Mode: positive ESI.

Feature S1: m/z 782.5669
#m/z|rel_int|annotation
146.983|11|C2H5NaO4P+
184.074|23|
577.525|10|
578.519|4|
599.505|8|
600.511|4|
643.540|7|
644.529|4|
644.573|3|C38H79NO4P+ loss of C4H3NaO4
723.490|16|C39H73NaO8P+ loss of C3H9N
724.489|4|C38H72NNaO8P+ loss of C4H10
779.528|3|
780.544|3|
782.569|100|C42H82NNaO8P+ (precursor)
ID: Tentative composition C42H82NNaO8P+. Likely class: Glycerophospholipids. (p = 0.88). tR 14.5 min.

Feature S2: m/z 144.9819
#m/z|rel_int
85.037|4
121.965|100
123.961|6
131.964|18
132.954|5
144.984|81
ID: Likely inorganic or metal-containing ion. (p = 0.80). tR 14.2 min.

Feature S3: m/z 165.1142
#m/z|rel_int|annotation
84.959|8|
107.060|8|C6H7N2+ loss of C2H6N2
108.062|7|
119.977|5|
120.076|12|
124.088|43|C6H10N3+ loss of C2H3N
131.046|12|
138.104|7|
148.088|47|C8H10N3+ loss of NH3
165.114|100|C8H13N4+ (precursor)
ID: Tentative composition C8H13N4+. A better scan would help confirm this. (p = 0.89). tR 14.7 min.

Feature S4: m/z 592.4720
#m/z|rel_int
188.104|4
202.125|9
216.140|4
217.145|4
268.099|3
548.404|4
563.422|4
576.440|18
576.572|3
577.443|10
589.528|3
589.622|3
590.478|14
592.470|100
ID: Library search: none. Formula: undetermined. tR 13.9 min.

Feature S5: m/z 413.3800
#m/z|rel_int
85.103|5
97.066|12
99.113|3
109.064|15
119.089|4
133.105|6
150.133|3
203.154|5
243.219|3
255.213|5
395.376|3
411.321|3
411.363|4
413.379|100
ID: Tentative composition C29H49O+. tR 13.6 min.

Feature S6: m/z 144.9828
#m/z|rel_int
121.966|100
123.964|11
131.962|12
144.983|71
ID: Likely inorganic or metal-containing ion. (p = 0.80). tR 14.6 min.

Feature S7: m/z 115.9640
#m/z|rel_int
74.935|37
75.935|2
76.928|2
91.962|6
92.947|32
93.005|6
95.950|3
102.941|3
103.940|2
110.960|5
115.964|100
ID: Likely inorganic or metal-containing ion. (p = 0.80). tR 14.7 min.

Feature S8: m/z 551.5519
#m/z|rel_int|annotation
86.095|7|
97.063|3|
296.295|16|C19H38NO+
313.322|27|C19H41N2O+
314.328|9|
324.328|12|C21H42NO+
330.260|3|
341.356|21|C21H45N2O+
342.358|7|
532.515|4|
548.553|4|
549.424|4|
549.554|4|
551.550|100|C35H71N2O2+ (precursor)
ID: Tentative composition C35H71N2O2+. (p = 0.50). tR 13.5 min.
Structure candidates for C35H70N2O2 [M+H]+, most likely first: 14% N-[3-(hexadecanoylamino)propyl]hexadecanamide, CCCCCCCCCCCCCCCC(=O)NCCCNC(=O)CCCCCCCCCCCCCCC | 5% N-[(hexadecanoylamino)methyl]octadecanamide, CCCCCCCCCCCCCCCCCC(=O)NCNC(=O)CCCCCCCCCCCCCCC | 4% N-[2-(hexadecanoylamino)propyl]hexadecanamide, CCCCCCCCCCCCCCCC(=O)NCC(C)NC(=O)CCCCCCCCCCCCCCC | 77% something else

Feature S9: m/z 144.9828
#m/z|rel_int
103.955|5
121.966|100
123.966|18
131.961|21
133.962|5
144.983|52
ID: Likely inorganic or metal-containing ion. (p = 0.80). tR 14.6 min.

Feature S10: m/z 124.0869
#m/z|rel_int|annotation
83.062|4|C4H7N2+ loss of C2H3N
90.996|1|
107.059|2|
124.087|100|C6H10N3+ (precursor)
ID: Composition C6H10N3+; not identified further. A better scan would help confirm this. (p = 0.98). tR 13.8 min.

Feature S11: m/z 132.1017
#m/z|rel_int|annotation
86.095|68|C5H12N+ loss of CH2O2
91.120|8|
132.101|100|C6H14NO2+ (precursor)
ID: C6H14NO2+; most likely C6H13NO2 as [M+H]+. No structure assigned. Likely class: Carboxylic acids and derivatives. A better scan would help confirm this. (p = 0.91). tR 14.5 min.
Structure candidates for C6H13NO2 [M+H]+, most likely first: 9% 2-(propylamino)propanoic acid, CCCNC(C)C(=O)O | 8% Leucine, CC(C)CC(N)C(=O)O | 83% something else

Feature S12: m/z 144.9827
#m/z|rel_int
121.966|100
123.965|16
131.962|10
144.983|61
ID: Likely inorganic or metal-containing ion. (p = 0.80). tR 14.6 min.

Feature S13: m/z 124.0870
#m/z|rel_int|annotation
79.054|1|
83.060|1|C4H7N2+ loss of C2H3N
124.087|100|C6H10N3+ (precursor)
ID: Composition C6H10N3+; not identified further. A better scan would help confirm this. (p = 0.97). tR 14.1 min.

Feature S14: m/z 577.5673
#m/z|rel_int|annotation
86.095|7|
313.320|8|C19H41N2O+
314.327|3|
322.309|6|C21H40NO+
324.327|16|C21H42NO+
339.340|33|C21H43N2O+
340.342|12|
341.354|48|C21H45N2O+
342.355|7|
367.366|8|C23H47N2O+
574.539|25|
575.400|6|
575.542|14|
577.565|100|C37H73N2O2+ (precursor)
ID: C37H73N2O2+; most likely C37H72N2O2 as [M+H]+. No structure assigned. (p = 0.73). tR 13.6 min.
Structure candidates for C37H72N2O2 [M+H]+, most likely first: 21% CCCCCCC=CCCCCCCCC(=O)NCCCCCNC(=O)CCCCCCCCCCCCCCC (in silico) | 79% something else

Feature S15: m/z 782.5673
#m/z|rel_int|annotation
86.096|7|C5H12N+
146.981|30|C2H5NaO4P+
184.074|63|
504.333|5|
577.522|12|
599.509|18|C39H67O4+ loss of C3H15NNaO4P
600.490|6|
643.521|16|
723.494|24|C39H73NaO8P+ loss of C3H9N
724.501|7|
779.531|7|
779.550|8|
780.195|6|
782.565|100|C42H82NNaO8P+ (precursor)
ID: Tentative composition C42H82NNaO8P+. Likely class: Glycerophospholipids. (p = 0.80). tR 14.5 min.

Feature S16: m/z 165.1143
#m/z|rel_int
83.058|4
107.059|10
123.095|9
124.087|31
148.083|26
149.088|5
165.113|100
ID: Tentative composition C8H13N4+. A better scan would help confirm this. tR 14.6 min.

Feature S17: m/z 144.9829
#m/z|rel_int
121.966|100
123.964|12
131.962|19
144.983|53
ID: Likely inorganic or metal-containing ion. (p = 0.80). tR 14.6 min.

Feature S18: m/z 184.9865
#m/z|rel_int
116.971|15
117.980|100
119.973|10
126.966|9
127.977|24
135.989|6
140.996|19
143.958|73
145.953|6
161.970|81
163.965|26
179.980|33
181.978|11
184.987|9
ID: Likely inorganic or metal-containing ion. (p = 0.80). tR 14.7 min.

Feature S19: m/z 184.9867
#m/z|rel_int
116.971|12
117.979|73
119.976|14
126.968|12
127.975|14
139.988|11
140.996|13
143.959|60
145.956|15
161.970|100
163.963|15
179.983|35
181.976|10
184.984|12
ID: Likely inorganic or metal-containing ion. (p = 0.80). tR 14.7 min.

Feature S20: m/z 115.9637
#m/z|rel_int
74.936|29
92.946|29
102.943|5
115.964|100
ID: Likely inorganic or metal-containing ion. A better scan would help confirm this. (p = 0.78). tR 14.7 min.

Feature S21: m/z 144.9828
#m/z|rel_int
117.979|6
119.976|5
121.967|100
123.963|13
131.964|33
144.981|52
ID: Likely inorganic or metal-containing ion. (p = 0.80). tR 14.2 min.

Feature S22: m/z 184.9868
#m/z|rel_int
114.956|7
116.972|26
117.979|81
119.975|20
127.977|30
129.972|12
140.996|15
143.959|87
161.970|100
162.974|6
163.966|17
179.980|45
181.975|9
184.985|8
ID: Likely inorganic or metal-containing ion. (p = 0.80). tR 14.7 min.

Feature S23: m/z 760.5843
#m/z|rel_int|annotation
124.999|4|C2H6O4P+
146.982|4|
184.074|100|C5H15NO4P+
185.077|5|
757.547|4|
760.587|49|C42H83NO8P+ (precursor)
ID: C42H83NO8P+; most likely C42H82NO8P as [M+H]+. No structure assigned. Likely class: Glycerophospholipids. A better scan would help confirm this. (p = 0.87). tR 14.5 min.

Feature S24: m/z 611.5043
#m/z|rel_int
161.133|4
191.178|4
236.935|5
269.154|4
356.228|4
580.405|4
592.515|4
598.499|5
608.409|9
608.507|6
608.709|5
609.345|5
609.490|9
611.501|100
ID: Tentative composition C40H67O4+. A better scan would help confirm this. tR 13.8 min.

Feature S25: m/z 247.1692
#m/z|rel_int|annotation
124.087|100|C6H10N3+ loss of C6H9N3
125.091|11|
148.089|5|
206.149|11|
247.170|22|
ID: Composition C12H19N6+; not identified further. A better scan would help confirm this. (p = 0.92). tR 14.6 min.

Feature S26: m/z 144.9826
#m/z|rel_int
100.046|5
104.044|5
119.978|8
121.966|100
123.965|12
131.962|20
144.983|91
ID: Likely inorganic or metal-containing ion. (p = 0.80). tR 14.2 min.

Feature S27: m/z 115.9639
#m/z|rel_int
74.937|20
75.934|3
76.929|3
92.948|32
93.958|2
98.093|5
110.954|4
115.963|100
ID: Likely inorganic or metal-containing ion. (p = 0.80). tR 14.7 min.

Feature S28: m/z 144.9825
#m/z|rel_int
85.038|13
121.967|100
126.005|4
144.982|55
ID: Tentative composition C5H2N2NaS+. A better scan would help confirm this. Much of the strong signal is not assigned to this ion. tR 13.6 min.

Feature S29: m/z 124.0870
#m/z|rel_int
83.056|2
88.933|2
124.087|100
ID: Composition C6H10N3+; not identified further. A better scan would help confirm this. tR 13.5 min.

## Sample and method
Organism: Mus musculus
Mass spectrometer: maXis
Strain: C57Bl/6
Treatment: normal chow diet
Antibiotics: none
Time: 6 months
Method: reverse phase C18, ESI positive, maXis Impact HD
Genotype: Cd8a knockout
Material: feces
Extract: ethanol-water (9:1)
Health: NASH, CD8KO
Study: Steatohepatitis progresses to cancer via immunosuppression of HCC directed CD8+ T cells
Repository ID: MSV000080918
